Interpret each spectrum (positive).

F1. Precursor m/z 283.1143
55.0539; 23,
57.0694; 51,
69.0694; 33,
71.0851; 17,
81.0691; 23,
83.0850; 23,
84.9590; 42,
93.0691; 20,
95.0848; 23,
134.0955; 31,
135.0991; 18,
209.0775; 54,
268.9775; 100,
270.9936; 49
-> Tentative composition C12H20NaO6+. The call may need more than this one scan. tR 585 s.

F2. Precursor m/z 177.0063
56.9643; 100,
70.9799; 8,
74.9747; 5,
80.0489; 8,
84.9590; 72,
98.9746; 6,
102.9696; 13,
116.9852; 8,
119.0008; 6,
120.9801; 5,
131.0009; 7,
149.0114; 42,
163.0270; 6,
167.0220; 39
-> Probably not a sample metabolite as such: calcium adduct ion, CaC4H9O5+. tR 594 s.

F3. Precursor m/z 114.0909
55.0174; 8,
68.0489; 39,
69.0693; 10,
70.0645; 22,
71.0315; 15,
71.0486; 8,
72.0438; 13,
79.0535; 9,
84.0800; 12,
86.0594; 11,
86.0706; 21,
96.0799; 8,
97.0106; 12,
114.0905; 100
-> Losses from the precursor: C2H4 to 86.0594, CH2O to 84.0800, C3H6 to 72.0438, C2H6O to 68.0489. Fragment formulas: 84.0800 C5H10N+, 72.0438 C3H6NO+, 70.0645 C4H8N+, 68.0489 C4H6N+. Ion C6H12NO+, likely [M+H]+ of C6H11NO; structure open. tR 595 s.
Possible structures for C6H11NO [M+H]+ (probability): Caprolactam, OC1=NCCCCC1 0.33 | 2-imino-4-methylpentanal, CC(C)CC(=N)C=O 0.05 | 2-iminohexanal, CCCCC(=N)C=O 0.05 | none of these 0.57

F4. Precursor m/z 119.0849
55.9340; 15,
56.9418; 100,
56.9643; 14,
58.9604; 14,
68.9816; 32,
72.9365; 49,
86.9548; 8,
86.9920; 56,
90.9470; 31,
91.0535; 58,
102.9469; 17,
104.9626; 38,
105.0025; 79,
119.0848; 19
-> Losses from the precursor: C2H4 to 91.0535. Tentative composition C9H11+. May be an in-source fragment. Much of the strong signal is not assigned to this ion. tR 593 s.

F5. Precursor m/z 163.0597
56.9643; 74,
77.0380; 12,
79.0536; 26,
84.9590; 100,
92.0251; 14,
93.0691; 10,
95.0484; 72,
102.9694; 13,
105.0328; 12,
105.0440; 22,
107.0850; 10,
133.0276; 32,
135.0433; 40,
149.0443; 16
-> Tentative composition C6H11O5+. Much of the strong signal is not assigned to this ion. tR 593 s.

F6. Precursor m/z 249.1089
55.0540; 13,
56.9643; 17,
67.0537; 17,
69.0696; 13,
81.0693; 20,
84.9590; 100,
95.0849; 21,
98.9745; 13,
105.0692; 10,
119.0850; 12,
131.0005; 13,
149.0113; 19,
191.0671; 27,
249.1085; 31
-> Assigned ions: 191.0671 C9H12NaO3+, 95.0849 C7H11+, 81.0693 C6H9+. Tentative composition C12H18NaO4+. tR 590 s.

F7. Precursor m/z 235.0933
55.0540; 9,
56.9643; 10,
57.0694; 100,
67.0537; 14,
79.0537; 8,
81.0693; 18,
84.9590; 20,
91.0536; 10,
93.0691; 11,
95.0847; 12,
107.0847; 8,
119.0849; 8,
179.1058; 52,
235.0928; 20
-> Ion C11H16NaO4+, likely [M+Na]+ of C11H16O4; structure open. tR 588 s.

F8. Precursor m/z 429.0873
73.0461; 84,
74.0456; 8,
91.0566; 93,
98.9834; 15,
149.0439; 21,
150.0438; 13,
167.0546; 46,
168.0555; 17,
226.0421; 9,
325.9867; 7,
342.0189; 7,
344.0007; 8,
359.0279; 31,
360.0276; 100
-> Reads as siloxane background ion. A better scan would help confirm this. tR 593 s.

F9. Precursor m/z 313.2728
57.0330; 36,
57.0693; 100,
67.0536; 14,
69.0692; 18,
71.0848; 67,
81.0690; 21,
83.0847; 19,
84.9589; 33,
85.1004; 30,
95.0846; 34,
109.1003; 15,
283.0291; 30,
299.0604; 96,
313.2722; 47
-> Peaks explained: 95.0846 C7H11+, 71.0848 C5H11+, 57.0693 C4H9+, 57.0330 C3H5O+. A weak lead: MG 16:0, C19H38O4, [M+H-H2O]+. tR 595 s.

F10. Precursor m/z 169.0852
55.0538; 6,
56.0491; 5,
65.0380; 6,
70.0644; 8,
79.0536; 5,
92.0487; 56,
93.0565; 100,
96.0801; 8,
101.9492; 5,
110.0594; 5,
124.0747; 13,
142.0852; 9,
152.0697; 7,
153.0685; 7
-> Small ions: 124.0747 C7H10NO+, 96.0801 C6H10N+, 92.0487 C6H6N+. tR 591 s.

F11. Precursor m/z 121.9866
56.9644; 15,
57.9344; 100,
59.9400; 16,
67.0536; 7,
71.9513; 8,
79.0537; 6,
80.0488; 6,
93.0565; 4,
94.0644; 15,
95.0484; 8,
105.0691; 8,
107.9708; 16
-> No annotation. tR 586 s.

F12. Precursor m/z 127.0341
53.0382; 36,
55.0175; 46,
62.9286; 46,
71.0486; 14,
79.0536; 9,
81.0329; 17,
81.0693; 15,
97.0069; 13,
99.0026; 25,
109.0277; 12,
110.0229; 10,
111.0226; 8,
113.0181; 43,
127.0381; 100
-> Losses from the precursor: C2H4 to 99.0026. Small ions: 71.0486 C4H7O+. tR 585 s.

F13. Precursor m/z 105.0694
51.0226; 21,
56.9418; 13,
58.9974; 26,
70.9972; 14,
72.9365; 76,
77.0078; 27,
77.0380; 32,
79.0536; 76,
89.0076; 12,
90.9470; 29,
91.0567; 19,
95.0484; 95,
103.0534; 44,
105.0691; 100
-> Losses from the precursor: C2H4 to 77.0380. Peaks explained: 79.0536 C6H7+, 77.0380 C6H5+, 51.0226 C4H3+. Tentative composition C8H9+. tR 587 s.

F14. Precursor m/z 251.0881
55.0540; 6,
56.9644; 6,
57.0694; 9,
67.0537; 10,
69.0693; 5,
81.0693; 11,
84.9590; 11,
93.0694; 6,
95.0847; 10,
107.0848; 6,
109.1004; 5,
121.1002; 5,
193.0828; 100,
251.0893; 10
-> Fragment formulas: 193.0828 C9H14NaO3+, 95.0847 C7H11+, 81.0693 C6H9+. Ion C11H16NaO5+, likely [M+Na]+ of C11H16O5; structure open. tR 594 s.

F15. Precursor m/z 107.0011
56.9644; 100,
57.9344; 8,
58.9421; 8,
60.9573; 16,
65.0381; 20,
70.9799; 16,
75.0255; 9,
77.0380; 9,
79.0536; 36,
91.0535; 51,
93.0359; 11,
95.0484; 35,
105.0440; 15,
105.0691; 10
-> Losses from the precursor: 2 H2O to 70.9799. tR 590 s.

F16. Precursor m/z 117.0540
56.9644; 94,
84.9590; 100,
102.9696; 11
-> Tentative composition C5H9O3+. The call may need more than this one scan. Much of the strong signal is not assigned to this ion. tR 585 s.

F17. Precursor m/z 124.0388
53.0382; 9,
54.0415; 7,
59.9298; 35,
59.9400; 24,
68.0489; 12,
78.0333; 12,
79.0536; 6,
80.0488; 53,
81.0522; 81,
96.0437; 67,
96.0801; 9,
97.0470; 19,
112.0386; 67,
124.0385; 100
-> Losses from the precursor: CO to 96.0437, CO2 to 80.0488, CH2O2 to 78.0333. Assigned ions: 96.0437 C5H6NO+, 80.0488 C5H6N+, 78.0333 C5H4N+, 68.0489 C4H6N+, 53.0382 C4H5+. Ion C6H6NO2+, likely [M+H]+ of C6H5NO2; structure open. tR 592 s.

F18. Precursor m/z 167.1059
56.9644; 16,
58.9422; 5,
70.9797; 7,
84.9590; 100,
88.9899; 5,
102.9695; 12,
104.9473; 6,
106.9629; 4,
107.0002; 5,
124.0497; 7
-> Ion C10H15O2+, likely [M+H]+ of C10H14O2; structure open. Much of the strong signal is not assigned to this ion. tR 593 s.

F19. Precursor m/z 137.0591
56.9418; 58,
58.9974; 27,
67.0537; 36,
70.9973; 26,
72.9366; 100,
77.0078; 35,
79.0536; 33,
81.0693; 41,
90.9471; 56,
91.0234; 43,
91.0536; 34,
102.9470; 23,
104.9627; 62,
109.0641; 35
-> Losses from the precursor: CO to 109.0641, CH2O2 to 91.0536. Tentative composition C8H9O2+. The call may need more than this one scan. Much of the strong signal is not assigned to this ion. tR 589 s.

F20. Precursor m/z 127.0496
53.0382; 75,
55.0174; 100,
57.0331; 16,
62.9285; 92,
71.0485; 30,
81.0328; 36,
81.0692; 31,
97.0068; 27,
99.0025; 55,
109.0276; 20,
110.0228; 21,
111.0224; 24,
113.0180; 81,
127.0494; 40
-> Losses from the precursor: NH3 to 110.0228. Tentative composition C5H7N2O2+. The call may need more than this one scan. tR 584 s.

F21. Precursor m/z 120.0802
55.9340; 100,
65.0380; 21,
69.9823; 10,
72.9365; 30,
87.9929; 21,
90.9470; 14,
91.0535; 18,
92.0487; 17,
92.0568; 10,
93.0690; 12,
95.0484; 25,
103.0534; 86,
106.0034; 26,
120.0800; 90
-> Losses from the precursor: NH3 to 103.0534, HCN to 93.0690, C2H4 to 92.0487. Main product ions: 103.0534 C8H7+, 92.0487 C6H6N+, 91.0535 C7H7+, 65.0380 C5H5+. Ion formula C8H10N+; adduct and structure open. tR 584 s.

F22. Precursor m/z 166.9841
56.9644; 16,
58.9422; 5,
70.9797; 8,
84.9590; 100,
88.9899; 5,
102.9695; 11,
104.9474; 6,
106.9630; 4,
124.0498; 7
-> Reads as inorganic or metal-containing ion. tR 594 s.

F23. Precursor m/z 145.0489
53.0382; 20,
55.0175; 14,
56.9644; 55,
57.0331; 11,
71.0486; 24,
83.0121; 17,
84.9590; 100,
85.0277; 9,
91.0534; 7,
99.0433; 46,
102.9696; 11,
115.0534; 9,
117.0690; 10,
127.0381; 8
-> Losses from the precursor: CH2O2 to 99.0433, C2H2O3 to 71.0486. Ion formula C6H9O4+; adduct and structure open. Much of the strong signal is not assigned to this ion. tR 593 s.

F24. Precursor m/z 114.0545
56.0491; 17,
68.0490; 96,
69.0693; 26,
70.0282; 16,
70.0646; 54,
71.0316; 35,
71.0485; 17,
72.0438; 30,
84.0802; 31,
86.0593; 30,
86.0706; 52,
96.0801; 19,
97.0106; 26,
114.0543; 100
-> Losses from the precursor: CO to 86.0593, C2H2O to 72.0438, CO2 to 70.0646, CH2O2 to 68.0490. Peaks explained: 86.0593 C4H8NO+, 70.0646 C4H8N+, 68.0490 C4H6N+. Ion C5H8NO2+, likely [M+H]+ of C5H7NO2; structure open. tR 594 s.

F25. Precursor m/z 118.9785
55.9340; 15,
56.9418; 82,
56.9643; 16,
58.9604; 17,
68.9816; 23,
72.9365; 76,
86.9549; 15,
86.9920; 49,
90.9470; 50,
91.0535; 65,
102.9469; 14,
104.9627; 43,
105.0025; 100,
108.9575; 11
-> Probably not a sample metabolite as such: iron adduct ion, FeC2H7O2+. tR 586 s.

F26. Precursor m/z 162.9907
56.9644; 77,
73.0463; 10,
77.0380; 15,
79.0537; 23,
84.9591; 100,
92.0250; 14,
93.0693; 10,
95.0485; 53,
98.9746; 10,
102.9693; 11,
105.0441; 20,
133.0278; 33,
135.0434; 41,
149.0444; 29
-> Probably not a sample metabolite as such: calcium adduct ion, CaC3H7O5+. tR 585 s.

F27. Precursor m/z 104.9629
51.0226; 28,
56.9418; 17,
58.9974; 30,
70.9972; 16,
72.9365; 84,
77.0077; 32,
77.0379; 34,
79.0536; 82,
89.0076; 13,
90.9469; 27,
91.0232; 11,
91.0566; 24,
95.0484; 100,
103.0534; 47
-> Losses from the precursor: CH4O to 72.9365. tR 592 s.

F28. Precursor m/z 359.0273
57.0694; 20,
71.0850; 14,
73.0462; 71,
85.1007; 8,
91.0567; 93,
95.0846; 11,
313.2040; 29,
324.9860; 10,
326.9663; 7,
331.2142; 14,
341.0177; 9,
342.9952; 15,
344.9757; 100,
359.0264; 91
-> Small ions: 95.0846 C7H11+, 71.0850 C5H11+, 57.0694 C4H9+. tR 585 s.

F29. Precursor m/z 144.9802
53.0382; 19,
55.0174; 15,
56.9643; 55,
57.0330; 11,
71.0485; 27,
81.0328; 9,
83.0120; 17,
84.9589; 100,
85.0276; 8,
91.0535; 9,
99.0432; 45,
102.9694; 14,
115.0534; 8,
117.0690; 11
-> Losses from the precursor: C2H2O to 102.9694, C2H4O2 to 84.9589. Small ions: 83.0120 C4H3O2+. tR 594 s.

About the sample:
Instrument: Orbitrap Fusion Lumos
Run type: blank
Method: C18 HSS T3, positive mode
Title: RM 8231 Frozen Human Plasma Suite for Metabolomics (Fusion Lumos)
